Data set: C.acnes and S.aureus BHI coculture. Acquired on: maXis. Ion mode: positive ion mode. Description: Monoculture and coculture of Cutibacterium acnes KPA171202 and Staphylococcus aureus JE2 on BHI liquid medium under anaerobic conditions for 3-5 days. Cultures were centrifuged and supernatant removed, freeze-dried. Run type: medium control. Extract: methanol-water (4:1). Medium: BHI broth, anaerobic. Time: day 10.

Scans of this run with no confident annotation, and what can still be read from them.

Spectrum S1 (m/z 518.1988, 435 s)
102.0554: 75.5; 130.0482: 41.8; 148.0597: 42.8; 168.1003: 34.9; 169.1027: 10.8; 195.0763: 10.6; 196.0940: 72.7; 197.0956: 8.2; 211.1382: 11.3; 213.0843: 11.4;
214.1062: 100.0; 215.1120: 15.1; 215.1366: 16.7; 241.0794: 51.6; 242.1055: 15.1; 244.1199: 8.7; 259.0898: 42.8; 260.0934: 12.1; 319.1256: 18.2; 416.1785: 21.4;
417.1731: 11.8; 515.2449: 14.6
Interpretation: Tentative composition C21H32N3O12+. (p = 0.72).
Chance of each structure for C21H31N3O12 [M+H]+: CCC(C)C(NC(=O)C(=O)CCC(=O)O)C(=O)NC(CCC(=O)O)C(=O)NC(CCC(=O)O)C(=O)O (in silico): 0.05; CC(C)CC(NC(=O)C(=O)CCC(=O)O)C(=O)NC(CCC(=O)O)C(=O)NC(CCC(=O)O)C(=O)O (in silico): 0.05; other: 0.90
Peak assignments: 102.0554: C4H8NO2+; 148.0597: C5H10NO4+; 168.1003: C9H14NO2+; 195.0763: C9H11N2O3+; 214.1062: C10H16NO4+; 319.1256: C13H21NO8+•; 416.1785: C18H28N2O9+•; 417.1731: C19H29O10+

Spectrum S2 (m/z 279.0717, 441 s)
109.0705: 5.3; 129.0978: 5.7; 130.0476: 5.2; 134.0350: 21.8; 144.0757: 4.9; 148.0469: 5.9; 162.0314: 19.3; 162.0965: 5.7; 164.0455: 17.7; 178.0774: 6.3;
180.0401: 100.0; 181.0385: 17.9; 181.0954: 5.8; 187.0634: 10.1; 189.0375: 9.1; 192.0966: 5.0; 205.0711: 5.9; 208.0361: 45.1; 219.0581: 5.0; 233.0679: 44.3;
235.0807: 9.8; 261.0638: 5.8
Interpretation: Tentative composition C11H11N4O5+. (p = 0.73).
Chance of each structure for C11H10N4O5 [M+H]+: CC(NC(=O)c1ccc2[nH]c(=O)c(=O)[nH]c2n1)C(=O)O (in silico): 0.15; other: 0.85
Peak assignments: 134.0350: C6H4N3O+; 164.0455: C7H6N3O2+; 180.0401: C7H6N3O3+ loss of C4H5NO2; 205.0711: C9H9N4O2+ loss of C2H2O3; 235.0807: C10H11N4O3+ loss of CO2

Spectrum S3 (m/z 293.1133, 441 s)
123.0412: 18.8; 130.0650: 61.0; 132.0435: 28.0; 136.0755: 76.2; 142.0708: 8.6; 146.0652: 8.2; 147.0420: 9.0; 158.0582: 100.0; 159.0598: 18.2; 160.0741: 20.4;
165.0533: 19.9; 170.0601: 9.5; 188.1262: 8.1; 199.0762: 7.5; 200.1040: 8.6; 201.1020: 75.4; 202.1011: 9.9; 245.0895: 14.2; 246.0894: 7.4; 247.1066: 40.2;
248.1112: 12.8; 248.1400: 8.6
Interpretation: Tentative composition C14H17N2O5+. (p = 0.59).
Chance of each structure for C14H18N2O6 [M+H-H2O]+: Glutamyltyrosine, NC(CCC(=O)NC(Cc1ccc(O)cc1)C(=O)O)C(=O)O: 0.11; other: 0.89
Peak assignments: 130.0650: C9H8N+; 132.0435: C8H6NO+; 136.0755: C8H10NO+; 160.0741: C10H10NO+; 165.0533: C9H9O3+; 170.0601: C11H8NO+; 201.1020: C12H13N2O+ loss of C2H4O4; 247.1066: C13H15N2O3+ loss of CH2O2

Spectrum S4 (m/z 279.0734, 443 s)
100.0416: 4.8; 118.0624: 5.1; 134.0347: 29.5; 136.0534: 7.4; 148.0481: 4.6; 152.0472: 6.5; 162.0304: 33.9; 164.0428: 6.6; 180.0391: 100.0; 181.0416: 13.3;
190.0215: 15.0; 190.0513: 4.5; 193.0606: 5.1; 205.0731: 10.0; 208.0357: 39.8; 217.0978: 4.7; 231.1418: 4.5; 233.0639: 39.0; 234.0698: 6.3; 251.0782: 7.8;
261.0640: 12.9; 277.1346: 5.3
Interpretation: The ion is C14H12N2NaO3+. Another ion of the same compound would help confirm this.

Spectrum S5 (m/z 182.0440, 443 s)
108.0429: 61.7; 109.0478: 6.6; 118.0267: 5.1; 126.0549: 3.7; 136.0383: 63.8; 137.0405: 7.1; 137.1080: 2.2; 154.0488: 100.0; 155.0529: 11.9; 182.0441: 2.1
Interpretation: Tentative composition C8H8NO4+. This spectrum alone may not be enough to confirm it. (p = 0.77).
Peak assignments: 136.0383: C7H6NO2+ loss of CH2O2; 154.0488: C7H8NO3+ loss of CO; 182.0441: precursor

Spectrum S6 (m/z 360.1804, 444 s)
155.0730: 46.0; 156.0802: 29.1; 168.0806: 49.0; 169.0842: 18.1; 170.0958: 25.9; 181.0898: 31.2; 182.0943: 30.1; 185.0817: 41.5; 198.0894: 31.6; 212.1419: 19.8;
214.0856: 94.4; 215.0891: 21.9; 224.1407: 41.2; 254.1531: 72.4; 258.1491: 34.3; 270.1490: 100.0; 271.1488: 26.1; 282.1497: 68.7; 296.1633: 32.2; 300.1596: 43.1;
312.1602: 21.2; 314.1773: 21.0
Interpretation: The ion is C20H26NO5+. A better scan would help confirm this.

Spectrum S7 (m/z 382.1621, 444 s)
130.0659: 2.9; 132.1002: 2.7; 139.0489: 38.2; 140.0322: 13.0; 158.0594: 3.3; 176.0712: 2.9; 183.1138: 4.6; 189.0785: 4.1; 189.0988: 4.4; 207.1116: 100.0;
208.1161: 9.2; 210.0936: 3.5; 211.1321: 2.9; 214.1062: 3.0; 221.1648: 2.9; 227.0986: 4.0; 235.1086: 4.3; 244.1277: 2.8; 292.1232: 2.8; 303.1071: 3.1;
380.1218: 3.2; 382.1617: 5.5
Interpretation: The ion is C20H25NNaO5+. Another ion of the same compound would help confirm this.

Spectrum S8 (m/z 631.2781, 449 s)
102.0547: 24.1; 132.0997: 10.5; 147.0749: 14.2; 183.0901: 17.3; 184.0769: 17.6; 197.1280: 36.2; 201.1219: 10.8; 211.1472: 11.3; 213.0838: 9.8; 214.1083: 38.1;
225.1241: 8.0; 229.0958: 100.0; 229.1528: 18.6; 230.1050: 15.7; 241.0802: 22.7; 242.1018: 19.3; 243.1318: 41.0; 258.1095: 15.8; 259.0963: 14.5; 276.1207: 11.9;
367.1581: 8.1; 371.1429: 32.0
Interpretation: Fragments with one fitting formula: 102.0547 C4H8NO2+. No formula scored well. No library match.
